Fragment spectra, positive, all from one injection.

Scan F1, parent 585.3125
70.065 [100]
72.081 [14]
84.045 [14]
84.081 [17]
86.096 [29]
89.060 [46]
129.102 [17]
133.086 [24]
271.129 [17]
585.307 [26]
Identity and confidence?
Fragments with one fitting formula: 89.060 C4H9O2+, 86.096 C5H12N+, 84.081 C5H10N+, 84.045 C4H6NO+, 72.081 C4H10N+, 70.065 C4H8N+. Possible markers: 89.060 (polyethylene glycol unit), 86.096 (leucine or isoleucine immonium), 84.081 (lysine or pipecolate immonium). Candidate ion formulas, none certain: C27H45N4O10+, score 0.32. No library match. Elutes at 2.8 min.

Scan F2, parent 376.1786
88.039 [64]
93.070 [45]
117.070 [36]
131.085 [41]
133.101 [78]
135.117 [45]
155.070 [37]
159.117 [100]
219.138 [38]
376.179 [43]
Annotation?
Ion formula probably C17H30NO6S+. Elutes at 2.9 min.
Peak assignments: 376.179 C17H30NO6S+ (precursor); 219.138 C14H19O2+; 159.117 C12H15+; 155.070 C8H11O3+; 135.117 C10H15+; 131.085 C10H11+; 117.070 C9H9+; 93.070 C7H9+; 88.039 C3H6NO2+

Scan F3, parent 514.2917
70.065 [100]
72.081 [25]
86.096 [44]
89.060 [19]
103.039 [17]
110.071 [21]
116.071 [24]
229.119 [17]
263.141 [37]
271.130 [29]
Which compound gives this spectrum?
Fragments with one fitting formula: 116.071 C5H10NO2+, 110.071 C5H8N3+, 103.039 C4H7O3+, 89.060 C4H9O2+, 86.096 C5H12N+, 72.081 C4H10N+, 70.065 C4H8N+. Possible markers: 110.071 (histidine immonium), 89.060 (polyethylene glycol unit), 86.096 (leucine or isoleucine immonium). Formula: undetermined. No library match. Elutes at 2.9 min.

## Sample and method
Organism: Homo sapiens
MS platform: Q Exactive
Study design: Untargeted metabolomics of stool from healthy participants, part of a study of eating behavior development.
Extract: ethanol-water (9:1)
Clinical group: healthy
Material: stool
Method: C18 RP-UHPLC, Q Exactive, positive mode
Title: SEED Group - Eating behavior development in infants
Keywords: Metabolomics
